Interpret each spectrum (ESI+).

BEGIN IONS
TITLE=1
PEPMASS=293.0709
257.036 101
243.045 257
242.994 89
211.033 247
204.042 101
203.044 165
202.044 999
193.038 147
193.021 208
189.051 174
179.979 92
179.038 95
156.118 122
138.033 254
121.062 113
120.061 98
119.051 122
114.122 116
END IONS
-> Candidate ion formulas, none certain: C12H13N4O3S+ 0.30. Observed at 56 s.

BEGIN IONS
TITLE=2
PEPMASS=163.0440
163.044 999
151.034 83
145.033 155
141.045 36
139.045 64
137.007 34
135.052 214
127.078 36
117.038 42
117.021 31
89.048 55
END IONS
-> Precursor loses H2O to 145.033, CH2O2 to 117.038. Observed at 115 s.

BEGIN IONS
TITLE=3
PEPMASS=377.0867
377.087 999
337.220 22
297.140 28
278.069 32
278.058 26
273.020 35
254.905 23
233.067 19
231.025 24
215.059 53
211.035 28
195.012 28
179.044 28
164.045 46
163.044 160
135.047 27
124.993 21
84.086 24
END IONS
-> Ion formula C16H18NaO9+; adduct and structure open. This ion alone may not settle the call. Observed at 117 s.

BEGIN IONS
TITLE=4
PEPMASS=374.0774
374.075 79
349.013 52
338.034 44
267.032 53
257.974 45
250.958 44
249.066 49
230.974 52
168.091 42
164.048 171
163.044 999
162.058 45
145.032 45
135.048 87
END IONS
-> No confident match or formula. Observed at 117 s.

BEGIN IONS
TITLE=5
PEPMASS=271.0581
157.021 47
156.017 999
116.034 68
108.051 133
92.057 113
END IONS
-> Ion formula probably C13H12NaO5+. This ion alone may not settle the call. Some main peaks are unassigned, so the spectrum may be mixed. Observed at 136 s.

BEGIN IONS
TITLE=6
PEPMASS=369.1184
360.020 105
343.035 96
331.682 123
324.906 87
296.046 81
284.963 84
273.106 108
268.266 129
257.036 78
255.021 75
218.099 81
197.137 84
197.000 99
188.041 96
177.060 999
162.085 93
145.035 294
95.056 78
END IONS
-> Ion formula probably C17H21O9+. A better scan would help confirm this. Observed at 149 s.

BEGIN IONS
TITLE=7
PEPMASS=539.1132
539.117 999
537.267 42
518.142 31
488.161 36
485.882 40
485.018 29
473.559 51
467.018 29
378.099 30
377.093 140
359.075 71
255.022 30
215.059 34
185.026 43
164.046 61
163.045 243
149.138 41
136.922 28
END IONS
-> Ion formula C25H24NaO12+; adduct and structure open. A better scan would help confirm this. Observed at 175 s.

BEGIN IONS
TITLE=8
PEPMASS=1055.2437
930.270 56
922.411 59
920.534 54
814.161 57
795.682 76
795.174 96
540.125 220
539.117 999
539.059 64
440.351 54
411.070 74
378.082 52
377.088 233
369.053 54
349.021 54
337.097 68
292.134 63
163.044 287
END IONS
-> Ion formula C50H48NaO24+; adduct and structure open. This ion alone may not settle the call. Some main peaks are unassigned, so the spectrum may be mixed. Observed at 176 s.

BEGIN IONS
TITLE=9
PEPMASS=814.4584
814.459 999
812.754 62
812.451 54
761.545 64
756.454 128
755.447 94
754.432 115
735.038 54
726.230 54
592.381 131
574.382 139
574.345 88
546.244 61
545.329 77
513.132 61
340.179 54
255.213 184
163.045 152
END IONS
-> Unknown. Observed at 180 s.

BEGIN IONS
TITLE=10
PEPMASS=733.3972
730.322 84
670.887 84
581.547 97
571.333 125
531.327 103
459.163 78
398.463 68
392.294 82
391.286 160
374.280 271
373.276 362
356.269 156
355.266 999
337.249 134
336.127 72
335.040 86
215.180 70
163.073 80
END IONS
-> Ion formula probably C36H61O15+. A better scan would help confirm this. Confidence 0.81. Observed at 229 s.

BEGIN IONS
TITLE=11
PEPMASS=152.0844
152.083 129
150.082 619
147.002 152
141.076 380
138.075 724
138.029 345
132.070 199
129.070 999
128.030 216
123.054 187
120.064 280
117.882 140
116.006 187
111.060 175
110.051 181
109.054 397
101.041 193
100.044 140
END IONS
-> Unknown. Observed at 270 s.

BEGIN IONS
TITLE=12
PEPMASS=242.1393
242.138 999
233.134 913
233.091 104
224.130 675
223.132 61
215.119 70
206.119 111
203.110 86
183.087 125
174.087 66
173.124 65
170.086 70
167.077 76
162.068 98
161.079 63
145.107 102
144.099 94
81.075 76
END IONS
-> Precursor loses H2O to 224.130, 2 H2O to 206.119. Ion formula probably C12H20NO4+. Observed at 272 s.

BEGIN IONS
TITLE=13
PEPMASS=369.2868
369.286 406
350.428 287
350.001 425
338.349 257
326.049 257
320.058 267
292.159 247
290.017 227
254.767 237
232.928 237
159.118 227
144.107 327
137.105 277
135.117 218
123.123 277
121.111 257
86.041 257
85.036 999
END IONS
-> Small ions: 159.118 C12H15+, 135.117 C10H15+. Observed at 301 s.

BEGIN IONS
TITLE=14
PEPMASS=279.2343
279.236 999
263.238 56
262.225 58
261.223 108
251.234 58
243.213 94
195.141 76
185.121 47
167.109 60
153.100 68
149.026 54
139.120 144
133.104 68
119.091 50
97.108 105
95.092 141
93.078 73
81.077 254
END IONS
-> Precursor loses H2O to 261.223, 2 H2O to 243.213. Observed at 370 s.

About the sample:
Sample origin: Homo sapiens
Acquired on: impact
Method: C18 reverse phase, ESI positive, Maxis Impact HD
Time: day 18
Clinical group: healthy
Material: feces
Extract: ethanol-water (9:1)
Dataset: Malawi Legume Study
